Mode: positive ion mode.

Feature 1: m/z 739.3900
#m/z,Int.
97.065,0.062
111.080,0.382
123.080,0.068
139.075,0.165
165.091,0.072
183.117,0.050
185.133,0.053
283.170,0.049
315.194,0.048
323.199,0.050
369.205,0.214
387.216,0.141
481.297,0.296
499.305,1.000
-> C38H59O14+; most likely C38H58O14 as [M+H]+. No structure assigned. Likely class: Steroids and steroid derivatives. RT 194 s.
Fragment ions: 499.305 C30H43O6+ | 481.297 C30H41O5+ | 387.216 C23H31O5+ | 369.205 C23H29O4+ | 315.194 C20H27O3+ | 283.170 C19H23O2+ | 185.133 C14H17+ | 183.117 C14H15+ | 165.091 C10H13O2+ | 139.075 C8H11O2+ | 123.080 C8H11O+ | 111.080 C7H11O+ | 97.065 C6H9O+
Candidates for C38H58O14 [M+H]+, with the chance of each: CC(=O)OC(C)(C)C=CC(=O)C(C)(O)C1C(O)CC2(C)C3C(O)C=C4C(CC(OC5OC(CO)C(O)C(O)C5O)C(O)C4(C)C)C3(C)C(=O)CC12C (in silico) 0.15 | other 0.85

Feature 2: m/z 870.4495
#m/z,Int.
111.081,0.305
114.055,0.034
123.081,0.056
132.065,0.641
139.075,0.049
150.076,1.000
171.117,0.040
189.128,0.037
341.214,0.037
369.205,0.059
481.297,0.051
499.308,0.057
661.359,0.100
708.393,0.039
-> Low-mass fragments fit 150.076 C5H12NO4+, 132.065 C5H10NO3+, 123.081 C8H11O+, 111.081 C7H11O+. Formula: undetermined. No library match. RT 195 s.

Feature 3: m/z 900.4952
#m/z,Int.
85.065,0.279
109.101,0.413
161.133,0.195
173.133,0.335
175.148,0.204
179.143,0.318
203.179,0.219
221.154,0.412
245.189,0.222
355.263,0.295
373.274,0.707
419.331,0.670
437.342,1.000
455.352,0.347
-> C45H74NO17+; most likely C45H70O17 as [M+NH4]+. No structure assigned. Likely class: Steroids and steroid derivatives. RT 196 s.
Fragment ions: 455.352 C30H47O3+ | 437.342 C30H45O2+ | 419.331 C30H43O+ | 373.274 C24H37O3+ | 355.263 C24H35O2+ | 245.189 C17H25O+ | 221.154 C14H21O2+ | 203.179 C15H23+ | 179.143 C12H19O+ | 175.148 C13H19+ | 173.133 C13H17+ | 161.133 C12H17+ | 109.101 C8H13+ | 85.065 C5H9O+

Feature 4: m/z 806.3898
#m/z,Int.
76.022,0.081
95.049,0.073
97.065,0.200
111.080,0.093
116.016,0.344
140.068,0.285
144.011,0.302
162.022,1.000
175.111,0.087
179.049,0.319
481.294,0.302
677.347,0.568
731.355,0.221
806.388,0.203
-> Best ion formula, uncertain: C39H61NNaO15+. Another ion of the same compound would help confirm this. RT 196 s.

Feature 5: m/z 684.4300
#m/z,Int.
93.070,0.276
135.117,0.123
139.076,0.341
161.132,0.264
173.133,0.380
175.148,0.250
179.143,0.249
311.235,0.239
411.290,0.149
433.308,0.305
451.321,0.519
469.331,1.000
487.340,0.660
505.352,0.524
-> Low-mass fragments fit 173.133 C13H17+, 161.132 C12H17+, 135.117 C10H15+, 93.070 C7H9+. Formula: undetermined. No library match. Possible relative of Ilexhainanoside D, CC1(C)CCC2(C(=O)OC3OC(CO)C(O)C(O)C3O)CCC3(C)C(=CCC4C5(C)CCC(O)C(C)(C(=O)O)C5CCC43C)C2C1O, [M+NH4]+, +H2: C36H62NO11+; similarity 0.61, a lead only. RT 197 s.

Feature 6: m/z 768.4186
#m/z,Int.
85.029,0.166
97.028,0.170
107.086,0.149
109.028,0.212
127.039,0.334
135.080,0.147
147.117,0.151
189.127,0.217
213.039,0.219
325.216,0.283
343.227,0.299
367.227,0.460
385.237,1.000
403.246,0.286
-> Low-mass fragments fit 147.117 C11H15+, 135.080 C9H11O+, 127.039 C6H7O3+, 109.028 C6H5O2+, 107.086 C8H11+, 97.028 C5H5O2+, 85.029 C4H5O2+. Formula: undetermined. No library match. RT 200 s.

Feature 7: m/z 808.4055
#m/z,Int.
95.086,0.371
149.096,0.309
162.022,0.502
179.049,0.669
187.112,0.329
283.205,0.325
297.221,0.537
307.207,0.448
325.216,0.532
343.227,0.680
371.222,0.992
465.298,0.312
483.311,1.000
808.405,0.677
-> Low-mass fragments fit 149.096 C10H13O+, 95.086 C7H11+. Formula: undetermined. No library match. RT 203 s.

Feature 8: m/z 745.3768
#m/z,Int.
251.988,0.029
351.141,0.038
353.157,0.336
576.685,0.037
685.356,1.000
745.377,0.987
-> Tentatively CC(=O)OC(C)(C)C=CC(=O)C(C)(O)C1C(O)CC2(C)C3CC=C4C(CC(OC5OC(CO)C(O)C(O)C5O)C(O)C4(C)C)C3(C)C(=O)CC12C or a related isomer (C38H58O13, [M+Na]+). Likely class: Steroids and steroid derivatives. RT 203 s.
Fragment ions: 745.377 C38H58NaO13+ precursor | 685.356 C36H54NaO11+ loss of C2H4O2 | 353.157 C16H26NaO7+
Candidates for C38H58O13 [M+Na]+, with the chance of each: CC(=O)OC(C)(C)C=CC(=O)C(C)(O)C1C(O)CC2(C)C3CC=C4C(CC(OC5OC(CO)C(O)C(O)C5O)C(O)C4(C)C)C3(C)C(=O)CC12C 0.37 | CC(=O)OC(C)(C)C=CC(=O)C(C)(O)C1C(O)CC2(C)C3CC=C4C(CC(O)C(OC5OC(CO)C(O)C(O)C5O)C4(C)C)C3(C)C(=O)CC12C (in silico) 0.04 | other 0.59

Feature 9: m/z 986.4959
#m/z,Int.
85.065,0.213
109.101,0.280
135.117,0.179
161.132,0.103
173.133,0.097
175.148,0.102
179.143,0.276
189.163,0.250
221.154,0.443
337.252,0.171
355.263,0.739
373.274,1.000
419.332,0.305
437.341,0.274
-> C48H76NO20+; most likely C48H72O20 as [M+NH4]+. No structure assigned. RT 204 s.
Fragment ions: 437.341 C30H45O2+ | 419.332 C30H43O+ | 373.274 C24H37O3+ | 355.263 C24H35O2+ | 337.252 C24H33O+ | 221.154 C14H21O2+ | 189.163 C14H21+ | 179.143 C12H19O+ | 175.148 C13H19+ | 173.133 C13H17+ | 161.132 C12H17+ | 135.117 C10H15+ | 109.101 C8H13+ | 85.065 C5H9O+

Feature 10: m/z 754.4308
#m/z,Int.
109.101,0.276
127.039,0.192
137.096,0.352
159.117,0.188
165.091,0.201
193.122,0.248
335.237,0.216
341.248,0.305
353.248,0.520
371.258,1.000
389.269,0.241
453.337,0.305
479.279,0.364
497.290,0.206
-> Low-mass fragments fit 159.117 C12H15+, 137.096 C9H13O+, 127.039 C6H7O3+, 109.101 C8H13+. Tentative formulas, best first: C46H60NO8+, score 0.24. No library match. RT 212 s.

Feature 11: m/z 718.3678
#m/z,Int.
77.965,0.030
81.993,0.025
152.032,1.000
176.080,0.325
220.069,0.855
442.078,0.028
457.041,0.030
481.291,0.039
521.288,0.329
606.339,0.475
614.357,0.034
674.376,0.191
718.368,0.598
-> Neutral losses: CO2 to 674.376. Tentative formulas, best first: C38H53N3NaO9+, score 0.27. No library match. RT 213 s.

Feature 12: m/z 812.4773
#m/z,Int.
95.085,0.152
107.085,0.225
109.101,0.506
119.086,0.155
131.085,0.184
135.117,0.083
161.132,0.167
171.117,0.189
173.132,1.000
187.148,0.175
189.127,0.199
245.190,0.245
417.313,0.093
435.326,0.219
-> C42H70NO14+; most likely C42H66O14 as [M+NH4]+. No structure assigned. RT 214 s.
Fragment ions: 435.326 C30H43O2+ | 245.190 C17H25O+ | 189.127 C13H17O+ | 187.148 C14H19+ | 173.132 C13H17+ | 171.117 C13H15+ | 161.132 C12H17+ | 135.117 C10H15+ | 131.085 C10H11+ | 119.086 C9H11+ | 109.101 C8H13+ | 107.085 C8H11+ | 95.085 C7H11+

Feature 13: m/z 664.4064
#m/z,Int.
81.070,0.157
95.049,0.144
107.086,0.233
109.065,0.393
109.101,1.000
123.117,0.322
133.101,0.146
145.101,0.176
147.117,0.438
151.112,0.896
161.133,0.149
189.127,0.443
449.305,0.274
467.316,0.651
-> C36H58NO10+; most likely C36H54O10 as [M+NH4]+. No structure assigned. RT 214 s.
Fragment ions: 467.316 C30H43O4+ loss of C6H15NO6 | 189.127 C13H17O+ | 161.133 C12H17+ | 151.112 C10H15O+ | 147.117 C11H15+ | 145.101 C11H13+ | 133.101 C10H13+ | 123.117 C9H15+ | 109.101 C8H13+ | 109.065 C7H9O+ | 107.086 C8H11+ | 95.049 C6H7O+ | 81.070 C6H9+

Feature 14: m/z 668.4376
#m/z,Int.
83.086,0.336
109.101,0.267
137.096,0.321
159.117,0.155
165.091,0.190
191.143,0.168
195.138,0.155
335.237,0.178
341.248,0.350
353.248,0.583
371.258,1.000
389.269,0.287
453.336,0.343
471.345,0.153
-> C36H62NO10+; most likely C36H58O10 as [M+NH4]+. No structure assigned. RT 218 s.
Fragment ions: 389.269 C24H37O4+ | 371.258 C24H35O3+ | 353.248 C24H33O2+ | 341.248 C23H33O2+ | 335.237 C24H31O+ | 195.138 C12H19O2+ | 191.143 C13H19O+ | 165.091 C10H13O2+ | 159.117 C12H15+ | 137.096 C9H13O+ | 109.101 C8H13+ | 83.086 C6H11+

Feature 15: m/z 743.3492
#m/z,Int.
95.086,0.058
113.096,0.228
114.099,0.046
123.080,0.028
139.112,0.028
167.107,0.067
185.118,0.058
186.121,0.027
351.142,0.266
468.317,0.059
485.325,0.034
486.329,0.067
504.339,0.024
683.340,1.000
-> Low-mass fragments fit 113.096 C7H13O+, 95.086 C7H11+. Formula: undetermined. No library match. RT 218 s.

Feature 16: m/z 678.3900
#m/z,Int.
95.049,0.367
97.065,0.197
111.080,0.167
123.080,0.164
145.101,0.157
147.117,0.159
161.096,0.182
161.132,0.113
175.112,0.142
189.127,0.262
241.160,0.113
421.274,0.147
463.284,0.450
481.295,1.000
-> Low-mass fragments fit 161.132 C12H17+, 147.117 C11H15+, 145.101 C11H13+, 111.080 C7H11O+, 97.065 C6H9O+, 95.049 C6H7O+. Formula: undetermined. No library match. RT 223 s.

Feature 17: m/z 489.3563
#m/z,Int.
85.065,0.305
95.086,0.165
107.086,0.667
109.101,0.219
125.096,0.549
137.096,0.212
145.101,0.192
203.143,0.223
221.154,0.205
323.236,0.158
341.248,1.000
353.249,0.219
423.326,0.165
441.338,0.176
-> Best ion formula, uncertain: C30H49O5+. RT 224 s.
Fragment ions: 441.338 C29H45O3+ loss of CH4O2 | 423.326 C29H43O2+ loss of CH6O3 | 341.248 C23H33O2+ loss of C7H16O3 | 221.154 C14H21O2+ | 203.143 C14H19O+ | 145.101 C11H13+ | 137.096 C9H13O+ | 125.096 C8H13O+ | 109.101 C8H13+ | 107.086 C8H11+ | 95.086 C7H11+ | 85.065 C5H9O+

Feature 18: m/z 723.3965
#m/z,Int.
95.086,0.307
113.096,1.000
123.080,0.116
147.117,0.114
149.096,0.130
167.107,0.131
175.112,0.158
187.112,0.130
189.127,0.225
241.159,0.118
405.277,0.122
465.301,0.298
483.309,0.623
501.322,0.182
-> C38H59O13+; most likely C38H58O13 as [M+H]+. No structure assigned. Likely class: Steroids and steroid derivatives. RT 226 s.
Fragment ions: 501.322 C30H45O6+ | 483.309 C30H43O5+ | 465.301 C30H41O4+ | 405.277 C28H37O2+ | 241.159 C17H21O+ | 189.127 C13H17O+ | 187.112 C13H15O+ | 175.112 C12H15O+ | 167.107 C10H15O2+ | 149.096 C10H13O+ | 147.117 C11H15+ | 123.080 C8H11O+ | 113.096 C7H13O+ | 95.086 C7H11+
Candidates for C38H58O13 [M+H]+, with the chance of each: Arvenin II, CC(=O)OC(C)(C)CCC(=O)C(C)(O)C1C(O)CC2(C)C3CC=C4C(CC(OC5OC(CO)C(O)C(O)C5O)C(=O)C4(C)C)C3(C)C(=O)CC12C 0.15 | other 0.85

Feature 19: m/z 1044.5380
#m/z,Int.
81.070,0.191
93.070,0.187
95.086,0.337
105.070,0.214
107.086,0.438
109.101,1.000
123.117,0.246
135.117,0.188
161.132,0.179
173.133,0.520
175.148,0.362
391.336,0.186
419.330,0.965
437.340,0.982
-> Best ion formula, uncertain: C51H82NO21+. RT 228 s.
Fragment ions: 437.340 C30H45O2+ | 419.330 C30H43O+ | 391.336 C29H43+ | 175.148 C13H19+ | 173.133 C13H17+ | 161.132 C12H17+ | 135.117 C10H15+ | 123.117 C9H15+ | 109.101 C8H13+ | 107.086 C8H11+ | 105.070 C8H9+ | 95.086 C7H11+ | 93.070 C7H9+ | 81.070 C6H9+

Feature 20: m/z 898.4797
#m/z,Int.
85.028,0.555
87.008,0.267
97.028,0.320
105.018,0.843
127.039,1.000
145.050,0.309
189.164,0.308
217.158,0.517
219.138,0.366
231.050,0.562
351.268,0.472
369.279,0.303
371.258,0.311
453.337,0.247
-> C45H72NO17+; most likely C45H68O17 as [M+NH4]+. No structure assigned. RT 232 s.
Fragment ions: 453.337 C30H45O3+ | 371.258 C24H35O3+ | 369.279 C25H37O2+ | 351.268 C25H35O+ | 231.050 C9H11O7+ | 219.138 C14H19O2+ | 217.158 C15H21O+ | 189.164 C14H21+ | 145.050 C6H9O4+ | 127.039 C6H7O3+ | 105.018 C3H5O4+ | 97.028 C5H5O2+ | 87.008 C3H3O3+ | 85.028 C4H5O2+

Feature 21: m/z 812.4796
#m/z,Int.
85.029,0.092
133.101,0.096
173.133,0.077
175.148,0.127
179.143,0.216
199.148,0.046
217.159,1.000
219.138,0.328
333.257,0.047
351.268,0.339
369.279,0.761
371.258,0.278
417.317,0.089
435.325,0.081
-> C42H70NO14+; most likely C42H66O14 as [M+NH4]+. No structure assigned. RT 234 s.
Fragment ions: 435.325 C30H43O2+ | 417.317 C30H41O+ | 371.258 C24H35O3+ | 369.279 C25H37O2+ | 351.268 C25H35O+ | 333.257 C25H33+ | 219.138 C14H19O2+ | 217.159 C15H21O+ | 199.148 C15H19+ | 179.143 C12H19O+ | 175.148 C13H19+ | 173.133 C13H17+ | 133.101 C10H13+ | 85.029 C4H5O2+

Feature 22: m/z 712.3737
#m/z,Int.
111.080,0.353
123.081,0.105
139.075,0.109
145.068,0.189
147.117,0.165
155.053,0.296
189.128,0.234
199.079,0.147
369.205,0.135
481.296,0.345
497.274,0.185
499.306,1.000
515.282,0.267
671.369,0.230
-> Best ion formula, uncertain: C36H58NO11S+. Likely class: Steroids and steroid derivatives. RT 235 s.
Fragment ions: 671.369 C34H57NO10S+• | 515.282 C30H43O5S+ loss of C6H15NO6 | 499.306 C30H43O6+ | 497.274 C26H41O9+ | 481.296 C30H41O5+ | 369.205 C23H29O4+ | 199.079 C10H15O2S+ | 189.128 C13H17O+ | 155.053 C8H11OS+ | 147.117 C11H15+ | 145.068 C7H13OS+ | 139.075 C8H11O2+ | 123.081 C8H11O+ | 111.080 C7H11O+

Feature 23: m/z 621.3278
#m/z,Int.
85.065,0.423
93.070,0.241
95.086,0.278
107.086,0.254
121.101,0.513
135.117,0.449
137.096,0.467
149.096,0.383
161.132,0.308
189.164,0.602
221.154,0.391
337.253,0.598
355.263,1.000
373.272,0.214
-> Best ion formula, uncertain: C33H49O11+. RT 238 s.
Fragment ions: 373.272 C24H37O3+ | 355.263 C24H35O2+ | 337.253 C24H33O+ | 221.154 C14H21O2+ | 189.164 C14H21+ | 161.132 C12H17+ | 149.096 C10H13O+ | 137.096 C9H13O+ | 135.117 C10H15+ | 107.086 C8H11+ | 95.086 C7H11+ | 93.070 C7H9+ | 85.065 C5H9O+

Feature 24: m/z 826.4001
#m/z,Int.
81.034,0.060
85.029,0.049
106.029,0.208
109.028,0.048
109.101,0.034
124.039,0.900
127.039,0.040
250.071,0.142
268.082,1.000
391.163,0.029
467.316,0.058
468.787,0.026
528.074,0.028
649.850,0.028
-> C44H60NO14+; most likely C44H59NO14 as [M+H]+. No structure assigned. RT 238 s.
Fragment ions: 467.316 C30H43O4+ | 268.082 C12H14NO6+ | 250.071 C12H12NO5+ | 124.039 C6H6NO2+ | 109.028 C6H5O2+ | 106.029 C6H4NO+ | 85.029 C4H5O2+ | 81.034 C5H5O+
Candidates for C44H59NO14 [M+H]+, with the chance of each: CC(=O)OC(C)(C)C=CC(=O)C(C)(O)C1C(O)CC2(C)C3CC=C4C(CC(OC5OC(COC(=O)c6cccnc6)C(O)C(O)C5O)C(=O)C4(C)C)C3(C)C(=O)CC12C (in silico) 0.21 | other 0.79

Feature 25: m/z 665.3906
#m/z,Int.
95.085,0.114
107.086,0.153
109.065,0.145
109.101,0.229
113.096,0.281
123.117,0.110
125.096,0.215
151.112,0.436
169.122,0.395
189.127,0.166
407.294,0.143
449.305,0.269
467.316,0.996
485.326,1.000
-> Tentatively C=C(C)CCC(=O)C(C)(O)C1C(O)CC2(C)C3CC=C4C(CC(O)C(OC5OC(CO)C(O)C(O)C5O)C4(C)C)C3(C)C(=O)CC12C or a related isomer (C36H56O11, [M+H]+). Likely class: Steroids and steroid derivatives. RT 240 s.
Fragment ions: 485.326 C30H45O5+ loss of C6H12O6 | 467.316 C30H43O4+ loss of C6H14O7 | 407.294 C28H39O2+ | 189.127 C13H17O+ | 169.122 C10H17O2+ | 151.112 C10H15O+ | 125.096 C8H13O+ | 123.117 C9H15+ | 113.096 C7H13O+ | 109.101 C8H13+ | 109.065 C7H9O+ | 107.086 C8H11+ | 95.085 C7H11+

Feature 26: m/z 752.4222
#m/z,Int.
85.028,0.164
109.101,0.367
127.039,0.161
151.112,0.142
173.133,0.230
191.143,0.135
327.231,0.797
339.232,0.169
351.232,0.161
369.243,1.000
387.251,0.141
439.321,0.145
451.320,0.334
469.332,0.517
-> C39H62NO13+; most likely C39H58O13 as [M+NH4]+. No structure assigned. This scan alone may not settle the call. RT 240 s.
Fragment ions: 469.332 C30H45O4+ | 451.320 C30H43O3+ | 439.321 C29H43O3+ | 387.251 C24H35O4+ | 369.243 C24H33O3+ | 351.232 C24H31O2+ | 339.232 C23H31O2+ | 327.231 C22H31O2+ | 191.143 C13H19O+ | 173.133 C13H17+ | 151.112 C10H15O+ | 127.039 C6H7O3+ | 109.101 C8H13+ | 85.028 C4H5O2+

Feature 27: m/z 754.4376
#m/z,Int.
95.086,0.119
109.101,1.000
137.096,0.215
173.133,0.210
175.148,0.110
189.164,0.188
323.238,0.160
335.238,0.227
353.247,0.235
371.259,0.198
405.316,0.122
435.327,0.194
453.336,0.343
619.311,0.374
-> C39H64NO13+; most likely C39H60O13 as [M+NH4]+. No structure assigned. RT 241 s.
Fragment ions: 453.336 C30H45O3+ | 435.327 C30H43O2+ | 405.316 C29H41O+ | 371.259 C24H35O3+ | 353.247 C24H33O2+ | 335.238 C24H31O+ | 323.238 C23H31O+ | 189.164 C14H21+ | 175.148 C13H19+ | 173.133 C13H17+ | 137.096 C9H13O+ | 109.101 C8H13+ | 95.086 C7H11+

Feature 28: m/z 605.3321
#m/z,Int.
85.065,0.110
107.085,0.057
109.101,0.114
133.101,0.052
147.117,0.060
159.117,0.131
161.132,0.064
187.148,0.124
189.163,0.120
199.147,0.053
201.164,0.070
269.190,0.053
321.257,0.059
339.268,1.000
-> Tentative formulas, best first: C33H49O10+, score 0.75. Top candidate: [M+H]+ of C33H48O10. Under C33H49O10+: assigned ions: 339.268 C24H35O+, 321.257 C24H33+, 269.190 C19H25O+, 201.164 C15H21+, 199.147 C15H19+, 189.163 C14H21+, 187.148 C14H19+, 161.132 C12H17+, 159.117 C12H15+, 147.117 C11H15+, 133.101 C10H13+, 109.101 C8H13+, 107.085 C8H11+, 85.065 C5H9O+. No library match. RT 242 s.

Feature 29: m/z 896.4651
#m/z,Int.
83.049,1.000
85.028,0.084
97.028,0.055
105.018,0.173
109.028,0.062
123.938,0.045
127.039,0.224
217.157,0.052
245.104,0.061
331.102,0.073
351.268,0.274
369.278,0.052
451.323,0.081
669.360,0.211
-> Low-mass fragments fit 127.039 C6H7O3+, 109.028 C6H5O2+, 105.018 C3H5O4+, 97.028 C5H5O2+, 85.028 C4H5O2+, 83.049 C5H7O+. Formula: undetermined. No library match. RT 245 s.

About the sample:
Species: Cucumis melo
MS platform: Q Exactive
Study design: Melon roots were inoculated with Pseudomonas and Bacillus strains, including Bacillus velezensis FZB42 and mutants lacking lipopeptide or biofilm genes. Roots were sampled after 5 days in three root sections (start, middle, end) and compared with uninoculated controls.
Material: root, start section
Treatment: Bacillus velezensis FZB42
Time: 5 days
Data set: bacterized roots
MassIVE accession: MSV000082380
